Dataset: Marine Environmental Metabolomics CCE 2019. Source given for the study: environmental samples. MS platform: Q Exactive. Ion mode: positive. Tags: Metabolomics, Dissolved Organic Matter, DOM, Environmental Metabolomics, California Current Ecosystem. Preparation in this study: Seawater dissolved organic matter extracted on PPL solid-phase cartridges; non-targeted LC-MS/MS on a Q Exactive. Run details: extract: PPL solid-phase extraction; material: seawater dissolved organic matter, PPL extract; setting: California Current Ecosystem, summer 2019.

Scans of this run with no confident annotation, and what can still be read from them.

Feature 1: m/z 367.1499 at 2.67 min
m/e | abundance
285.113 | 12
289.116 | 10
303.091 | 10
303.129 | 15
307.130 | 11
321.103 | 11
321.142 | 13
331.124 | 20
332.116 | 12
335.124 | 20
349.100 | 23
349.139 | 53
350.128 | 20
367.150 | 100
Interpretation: Best ion formula, uncertain: C17H23N2O7+. This ion alone may not settle the call.

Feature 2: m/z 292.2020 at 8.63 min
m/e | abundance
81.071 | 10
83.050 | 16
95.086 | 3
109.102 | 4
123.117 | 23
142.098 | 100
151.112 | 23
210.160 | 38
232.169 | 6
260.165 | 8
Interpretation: Fragment formulas: 210.160 C11H20N3O+, 142.098 C6H12N3O+. Ion C16H26N3O2+, likely [M+H]+ of C16H25N3O2; structure open.
Ranked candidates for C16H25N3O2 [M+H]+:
- 42% CC(C)=CCCC(C)=CC(=O)NC(=N)NC(=O)C=C(C)C
- 58% not listed

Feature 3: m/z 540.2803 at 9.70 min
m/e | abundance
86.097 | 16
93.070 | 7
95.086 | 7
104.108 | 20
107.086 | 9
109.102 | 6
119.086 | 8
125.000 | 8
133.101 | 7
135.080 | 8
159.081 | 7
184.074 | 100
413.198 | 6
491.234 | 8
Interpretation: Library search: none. Formula candidates: C27H42NO10+ (87% of fragment height). Low-mass fragments fit 107.086 C8H11+, 104.108 C5H14NO+, 86.097 C5H12N+. Possible markers: 104.108 (choline).
